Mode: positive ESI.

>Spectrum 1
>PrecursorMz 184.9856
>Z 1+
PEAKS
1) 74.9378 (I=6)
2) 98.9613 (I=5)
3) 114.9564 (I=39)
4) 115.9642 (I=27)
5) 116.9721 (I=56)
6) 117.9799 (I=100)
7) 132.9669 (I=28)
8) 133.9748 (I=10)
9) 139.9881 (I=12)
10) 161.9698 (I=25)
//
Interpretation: Reads as inorganic or metal-containing ion. Estimated probability 0.80. Retention 400 s.

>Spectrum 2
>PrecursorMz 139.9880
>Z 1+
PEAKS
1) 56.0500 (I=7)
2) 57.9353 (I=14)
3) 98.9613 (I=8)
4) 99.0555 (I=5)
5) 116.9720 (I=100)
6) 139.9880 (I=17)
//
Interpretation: Reads as inorganic or metal-containing ion. A better scan would help confirm this. Estimated probability 0.78. Retention 401 s.

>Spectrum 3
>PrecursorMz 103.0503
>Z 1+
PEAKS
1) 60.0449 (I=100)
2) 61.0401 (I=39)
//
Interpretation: [M+H]+ of C3H6N2O2, probably Acetylurea, CC(=O)NC(N)=O. Estimated probability 0.80. Retention 401 s.
Structure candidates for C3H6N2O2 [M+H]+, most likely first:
Acetylurea, CC(=O)NC(N)=O: 80%
something else: 20%
Peak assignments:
60.0449 C2H6NO+ (loss of HNCO)

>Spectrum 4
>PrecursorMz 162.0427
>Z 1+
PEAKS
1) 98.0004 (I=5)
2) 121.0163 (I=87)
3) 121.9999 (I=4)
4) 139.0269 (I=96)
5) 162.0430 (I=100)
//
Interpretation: Probably not a sample metabolite as such: calcium adduct ion, CaC2H10N4O2+. Estimated probability 0.67. Retention 402 s.

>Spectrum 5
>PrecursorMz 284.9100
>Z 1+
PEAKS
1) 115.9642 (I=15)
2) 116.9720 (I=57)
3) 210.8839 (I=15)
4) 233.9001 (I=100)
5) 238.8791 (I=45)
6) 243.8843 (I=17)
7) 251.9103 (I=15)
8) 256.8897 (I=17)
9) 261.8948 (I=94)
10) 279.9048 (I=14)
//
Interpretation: Reads as inorganic or metal-containing ion. Estimated probability 0.80. Retention 403 s.

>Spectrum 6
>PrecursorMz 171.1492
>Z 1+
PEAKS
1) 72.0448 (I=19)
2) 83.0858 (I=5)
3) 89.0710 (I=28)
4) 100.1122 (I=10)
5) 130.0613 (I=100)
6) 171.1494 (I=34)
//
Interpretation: C9H19N2O+; most likely C9H18N2O as [M+H]+. No structure assigned. Much of the strong signal is not assigned to this ion. Retention 403 s.

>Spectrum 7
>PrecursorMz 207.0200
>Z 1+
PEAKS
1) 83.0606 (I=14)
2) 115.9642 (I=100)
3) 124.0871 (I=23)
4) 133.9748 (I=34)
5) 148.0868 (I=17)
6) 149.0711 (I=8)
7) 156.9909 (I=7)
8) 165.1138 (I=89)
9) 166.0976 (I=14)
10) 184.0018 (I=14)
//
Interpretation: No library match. No formula scored well. Retention 404 s.

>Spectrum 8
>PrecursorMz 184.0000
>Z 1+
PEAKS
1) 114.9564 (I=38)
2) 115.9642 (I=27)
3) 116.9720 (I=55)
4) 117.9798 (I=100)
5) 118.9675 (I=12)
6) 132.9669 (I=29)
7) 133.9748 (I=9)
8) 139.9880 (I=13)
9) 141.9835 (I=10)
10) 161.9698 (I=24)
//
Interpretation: Reads as inorganic or metal-containing ion. Estimated probability 0.80. Retention 405 s.

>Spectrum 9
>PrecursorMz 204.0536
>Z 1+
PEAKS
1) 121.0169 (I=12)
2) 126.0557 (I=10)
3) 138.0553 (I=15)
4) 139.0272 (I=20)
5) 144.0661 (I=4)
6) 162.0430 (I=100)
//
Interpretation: Probably not a sample metabolite as such: calcium adduct ion, CaC4H12N4O3+. Estimated probability 0.60. Retention 405 s.

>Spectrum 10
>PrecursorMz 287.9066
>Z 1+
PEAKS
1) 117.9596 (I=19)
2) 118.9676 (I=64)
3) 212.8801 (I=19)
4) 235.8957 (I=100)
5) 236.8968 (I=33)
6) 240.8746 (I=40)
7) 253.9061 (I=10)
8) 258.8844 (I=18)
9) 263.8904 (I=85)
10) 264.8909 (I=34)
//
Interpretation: Reads as inorganic or metal-containing ion. Estimated probability 0.80. Retention 406 s.

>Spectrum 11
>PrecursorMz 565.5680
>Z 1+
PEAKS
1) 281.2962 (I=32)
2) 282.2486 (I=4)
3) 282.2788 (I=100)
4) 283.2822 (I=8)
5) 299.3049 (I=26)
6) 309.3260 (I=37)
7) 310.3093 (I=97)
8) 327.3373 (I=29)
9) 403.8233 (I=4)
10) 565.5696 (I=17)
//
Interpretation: Likely N-[2-(hexadecanoylamino)ethyl]octadecanamide, CCCCCCCCCCCCCCCCCC(=O)NCCNC(=O)CCCCCCCCCCCCCCC or a close isomer (C36H72N2O2, [M+H]+). Class: Fatty Acyls. Estimated probability 0.73. Retention 411 s.
Structure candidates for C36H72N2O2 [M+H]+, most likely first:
N-[2-(hexadecanoylamino)ethyl]octadecanamide, CCCCCCCCCCCCCCCCCC(=O)NCCNC(=O)CCCCCCCCCCCCCCC: 73%
something else: 27%
Peak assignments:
565.5696 C36H73N2O2+ (precursor)
327.3373 C20H43N2O+
310.3093 C20H40NO+
309.3260 C20H41N2+
299.3049 C18H39N2O+
282.2788 C18H36NO+
281.2962 C18H37N2+

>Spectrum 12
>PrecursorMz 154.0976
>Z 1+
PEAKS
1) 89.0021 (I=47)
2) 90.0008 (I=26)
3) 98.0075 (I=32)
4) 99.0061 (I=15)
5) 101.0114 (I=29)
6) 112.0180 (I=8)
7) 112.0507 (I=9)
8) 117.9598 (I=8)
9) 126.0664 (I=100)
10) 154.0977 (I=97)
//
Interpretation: C7H12N3O+; most likely C7H11N3O as [M+H]+. No structure assigned. Retention 412 s.

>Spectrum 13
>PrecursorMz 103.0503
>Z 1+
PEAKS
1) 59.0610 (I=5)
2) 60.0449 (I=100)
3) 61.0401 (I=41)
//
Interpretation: [M+H]+ of C3H6N2O2, probably Acetylurea, CC(=O)NC(N)=O. Estimated probability 0.80. Retention 412 s.
Structure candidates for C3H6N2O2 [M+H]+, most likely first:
Acetylurea, CC(=O)NC(N)=O: 80%
something else: 20%
Peak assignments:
60.0449 C2H6NO+ (loss of HNCO)
59.0610 C2H7N2+ (loss of CO2)

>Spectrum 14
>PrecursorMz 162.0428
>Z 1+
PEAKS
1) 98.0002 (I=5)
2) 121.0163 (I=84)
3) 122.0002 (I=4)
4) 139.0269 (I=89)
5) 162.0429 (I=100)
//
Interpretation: Probably not a sample metabolite as such: calcium adduct ion, CaC2H10N4O2+. Estimated probability 0.67. Retention 412 s.

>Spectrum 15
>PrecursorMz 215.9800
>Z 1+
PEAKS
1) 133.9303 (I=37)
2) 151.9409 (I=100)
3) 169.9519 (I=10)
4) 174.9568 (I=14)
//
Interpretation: Reads as inorganic or metal-containing ion. Estimated probability 0.80. Retention 413 s.

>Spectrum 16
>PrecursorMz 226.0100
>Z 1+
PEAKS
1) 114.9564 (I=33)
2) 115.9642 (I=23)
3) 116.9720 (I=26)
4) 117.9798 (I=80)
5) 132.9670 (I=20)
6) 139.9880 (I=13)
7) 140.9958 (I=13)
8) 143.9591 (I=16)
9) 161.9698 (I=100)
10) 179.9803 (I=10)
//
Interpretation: Reads as inorganic or metal-containing ion. Estimated probability 0.80. Retention 413 s.

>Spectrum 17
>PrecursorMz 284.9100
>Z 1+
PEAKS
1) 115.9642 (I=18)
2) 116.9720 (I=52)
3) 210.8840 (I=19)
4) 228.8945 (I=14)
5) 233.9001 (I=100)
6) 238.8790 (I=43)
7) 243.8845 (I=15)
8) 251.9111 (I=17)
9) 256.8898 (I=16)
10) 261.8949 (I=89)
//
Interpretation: Reads as inorganic or metal-containing ion. Estimated probability 0.80. Retention 414 s.

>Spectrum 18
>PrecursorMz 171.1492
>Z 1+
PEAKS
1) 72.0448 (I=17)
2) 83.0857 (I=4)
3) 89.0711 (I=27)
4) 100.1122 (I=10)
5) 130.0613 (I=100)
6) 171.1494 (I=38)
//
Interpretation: C9H19N2O+; most likely C9H18N2O as [M+H]+. No structure assigned. Much of the strong signal is not assigned to this ion. Retention 414 s.

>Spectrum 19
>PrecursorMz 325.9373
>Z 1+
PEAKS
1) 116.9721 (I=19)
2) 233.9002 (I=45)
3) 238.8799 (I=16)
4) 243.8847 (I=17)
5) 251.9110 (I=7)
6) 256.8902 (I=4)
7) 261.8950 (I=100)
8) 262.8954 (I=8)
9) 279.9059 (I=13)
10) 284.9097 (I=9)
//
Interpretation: Reads as inorganic or metal-containing ion. Estimated probability 0.80. Retention 414 s.

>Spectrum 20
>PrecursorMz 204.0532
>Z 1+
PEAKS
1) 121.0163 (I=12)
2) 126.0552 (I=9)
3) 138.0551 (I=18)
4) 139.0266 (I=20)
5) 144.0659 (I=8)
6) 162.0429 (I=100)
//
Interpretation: Probably not a sample metabolite as such: calcium adduct ion, CaC4H12N4O3+. Estimated probability 0.60. Retention 416 s.

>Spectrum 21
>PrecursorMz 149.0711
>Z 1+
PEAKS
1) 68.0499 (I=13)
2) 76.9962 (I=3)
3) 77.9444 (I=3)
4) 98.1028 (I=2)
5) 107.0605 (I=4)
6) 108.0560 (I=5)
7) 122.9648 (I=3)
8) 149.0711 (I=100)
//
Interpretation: C8H9N2O+; most likely C8H8N2O as [M+H]+. No structure assigned. A better scan would help confirm this. Estimated probability 0.70. Retention 416 s.
Peak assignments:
149.0711 C8H9N2O+ (precursor)
107.0605 C6H7N2+ (loss of C2H2O)
68.0499 C4H6N+ (loss of C4H3NO)

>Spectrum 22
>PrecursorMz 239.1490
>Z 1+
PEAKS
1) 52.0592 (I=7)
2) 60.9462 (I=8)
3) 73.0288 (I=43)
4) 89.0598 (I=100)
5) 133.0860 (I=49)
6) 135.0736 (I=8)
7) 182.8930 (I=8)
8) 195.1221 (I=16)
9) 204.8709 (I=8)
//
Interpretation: [M+H]+ of C10H22O6, probably pentaethylene glycol, OCCOCCOCCOCCOCCO. Class: Organooxygen compounds. Estimated probability 0.86. Retention 417 s.
Structure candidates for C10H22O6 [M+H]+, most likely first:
pentaethylene glycol, OCCOCCOCCOCCOCCO: 86%
something else: 14%
Peak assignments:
195.1221 C8H19O5+ (loss of C2H4O)
133.0860 C6H13O3+ (*CCOCCOCCO)
89.0598 C4H9O2+ (*CCOCCO)
73.0288 C3H5O2+ (loss of C7H18O4)

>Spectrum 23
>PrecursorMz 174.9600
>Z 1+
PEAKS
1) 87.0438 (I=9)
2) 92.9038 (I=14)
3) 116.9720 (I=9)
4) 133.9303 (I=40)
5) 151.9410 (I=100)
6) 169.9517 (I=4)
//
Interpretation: Reads as inorganic or metal-containing ion. Estimated probability 0.80. Retention 419 s.

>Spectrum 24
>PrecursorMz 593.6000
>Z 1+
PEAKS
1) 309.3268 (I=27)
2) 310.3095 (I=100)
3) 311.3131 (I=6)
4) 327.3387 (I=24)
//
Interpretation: Likely CCCCCCCCCCCCCCCCCC(=O)NCCNC(=O)CCCCCCCCCCCCCCCCC or a close isomer (C38H76N2O2, [M+H]+). Class: Fatty Acyls. Estimated probability 0.75. Retention 419 s.
Structure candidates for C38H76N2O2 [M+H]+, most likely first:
CCCCCCCCCCCCCCCCCC(=O)NCCNC(=O)CCCCCCCCCCCCCCCCC: 75%
something else: 25%
Peak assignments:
327.3387 C20H43N2O+
310.3095 C20H40NO+
309.3268 C20H41N2+

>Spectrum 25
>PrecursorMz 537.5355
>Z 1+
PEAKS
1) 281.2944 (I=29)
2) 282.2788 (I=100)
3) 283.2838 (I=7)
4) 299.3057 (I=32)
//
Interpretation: Tentatively N-[2-(hexadecanoylamino)ethyl]hexadecanamide, CCCCCCCCCCCCCCCC(=O)NCCNC(=O)CCCCCCCCCCCCCCC or a related isomer (C34H68N2O2, [M+H]+). Class: Fatty Acyls. Estimated probability 0.68. Retention 420 s.
Structure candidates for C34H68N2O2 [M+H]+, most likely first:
N-[2-(hexadecanoylamino)ethyl]hexadecanamide, CCCCCCCCCCCCCCCC(=O)NCCNC(=O)CCCCCCCCCCCCCCC: 68%
something else: 32%
Peak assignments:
299.3057 C18H39N2O+
282.2788 C18H36NO+
281.2944 C18H37N2+

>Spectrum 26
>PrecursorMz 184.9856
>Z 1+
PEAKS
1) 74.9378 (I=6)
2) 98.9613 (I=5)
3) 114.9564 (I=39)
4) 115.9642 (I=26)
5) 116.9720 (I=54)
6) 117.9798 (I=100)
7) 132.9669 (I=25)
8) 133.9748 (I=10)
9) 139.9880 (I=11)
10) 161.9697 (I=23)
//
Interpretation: Reads as inorganic or metal-containing ion. Estimated probability 0.80. Retention 421 s.

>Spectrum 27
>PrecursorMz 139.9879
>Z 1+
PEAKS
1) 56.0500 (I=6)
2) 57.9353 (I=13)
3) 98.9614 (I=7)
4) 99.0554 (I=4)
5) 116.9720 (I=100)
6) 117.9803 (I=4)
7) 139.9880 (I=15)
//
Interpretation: Reads as inorganic or metal-containing ion. A better scan would help confirm this. Estimated probability 0.78. Retention 421 s.

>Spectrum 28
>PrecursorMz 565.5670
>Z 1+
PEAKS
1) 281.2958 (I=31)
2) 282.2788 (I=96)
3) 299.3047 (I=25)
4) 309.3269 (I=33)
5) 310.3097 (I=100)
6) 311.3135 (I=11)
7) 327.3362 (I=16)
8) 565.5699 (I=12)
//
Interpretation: Likely N-[2-(hexadecanoylamino)ethyl]octadecanamide, CCCCCCCCCCCCCCCCCC(=O)NCCNC(=O)CCCCCCCCCCCCCCC or a close isomer (C36H72N2O2, [M+H]+). Class: Fatty Acyls. Estimated probability 0.73. Retention 422 s.
Structure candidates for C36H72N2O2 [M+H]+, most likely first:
N-[2-(hexadecanoylamino)ethyl]octadecanamide, CCCCCCCCCCCCCCCCCC(=O)NCCNC(=O)CCCCCCCCCCCCCCC: 73%
something else: 27%
Peak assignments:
565.5699 C36H73N2O2+ (precursor)
327.3362 C20H43N2O+
310.3097 C20H40NO+
309.3269 C20H41N2+
299.3047 C18H39N2O+
282.2788 C18H36NO+
281.2958 C18H37N2+

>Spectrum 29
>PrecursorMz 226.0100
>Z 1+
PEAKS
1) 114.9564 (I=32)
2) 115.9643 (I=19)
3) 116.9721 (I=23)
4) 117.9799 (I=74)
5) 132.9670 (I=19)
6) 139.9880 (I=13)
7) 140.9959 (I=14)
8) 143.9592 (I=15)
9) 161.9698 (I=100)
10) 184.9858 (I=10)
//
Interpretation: Reads as inorganic or metal-containing ion. Estimated probability 0.80. Retention 423 s.

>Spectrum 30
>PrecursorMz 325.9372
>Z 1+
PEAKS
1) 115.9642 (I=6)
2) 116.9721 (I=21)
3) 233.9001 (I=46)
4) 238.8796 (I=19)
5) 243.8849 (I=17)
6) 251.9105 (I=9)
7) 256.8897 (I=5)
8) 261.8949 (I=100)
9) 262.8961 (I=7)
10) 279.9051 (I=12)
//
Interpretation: Reads as inorganic or metal-containing ion. Estimated probability 0.80. Retention 425 s.

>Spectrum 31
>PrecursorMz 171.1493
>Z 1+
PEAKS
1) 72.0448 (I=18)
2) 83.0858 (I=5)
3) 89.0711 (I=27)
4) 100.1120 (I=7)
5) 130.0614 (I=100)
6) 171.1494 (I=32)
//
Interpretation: C9H19N2O+; most likely C9H18N2O as [M+H]+. No structure assigned. Much of the strong signal is not assigned to this ion. Retention 425 s.

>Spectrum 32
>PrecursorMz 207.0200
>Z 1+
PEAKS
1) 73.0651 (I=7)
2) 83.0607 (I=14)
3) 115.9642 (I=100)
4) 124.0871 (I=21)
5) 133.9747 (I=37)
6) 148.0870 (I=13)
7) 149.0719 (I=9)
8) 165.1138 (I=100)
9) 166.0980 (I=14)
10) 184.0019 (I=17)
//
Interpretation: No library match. No formula scored well. Retention 425 s.

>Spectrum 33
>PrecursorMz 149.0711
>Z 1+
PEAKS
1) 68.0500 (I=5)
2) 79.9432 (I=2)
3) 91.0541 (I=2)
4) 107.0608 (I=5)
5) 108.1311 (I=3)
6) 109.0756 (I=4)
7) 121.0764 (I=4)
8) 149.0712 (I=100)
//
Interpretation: C8H9N2O+; most likely C8H8N2O as [M+H]+. No structure assigned. Estimated probability 0.90. Retention 427 s.
Structure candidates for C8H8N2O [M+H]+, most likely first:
3,4-dihydro-1H-quinoxalin-2-one, O=C1CNc2ccccc2N1: 18%
2-[1-(cyanomethyl)-3-oxocyclobutyl]acetonitrile, N#CCC1(CC#N)CC(=O)C1: 9%
1-pyrrol-1-yl-3H-pyrrol-2-one, O=C1CC=CN1n1cccc1: 8%
something else: 65%
Peak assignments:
149.0712 C8H9N2O+ (precursor)
121.0764 C7H9N2+ (loss of CO)
107.0608 C6H7N2+ (loss of C2H2O)
91.0541 C7H7+ (loss of CH2N2O)
68.0500 C4H6N+ (loss of C4H3NO)

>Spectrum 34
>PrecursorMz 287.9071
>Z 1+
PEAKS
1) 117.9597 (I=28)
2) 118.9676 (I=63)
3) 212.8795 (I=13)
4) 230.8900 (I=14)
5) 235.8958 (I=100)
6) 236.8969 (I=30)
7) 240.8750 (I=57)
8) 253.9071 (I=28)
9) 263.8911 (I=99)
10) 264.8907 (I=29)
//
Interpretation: Reads as inorganic or metal-containing ion. Estimated probability 0.80. Retention 427 s.

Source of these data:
Source given for the study: environmental samples
Mass spectrometer: Q Exactive
Preparation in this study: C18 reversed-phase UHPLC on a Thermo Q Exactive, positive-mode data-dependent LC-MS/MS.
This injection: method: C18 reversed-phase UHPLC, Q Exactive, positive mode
Project: EMP 500 Metabolomics
Repository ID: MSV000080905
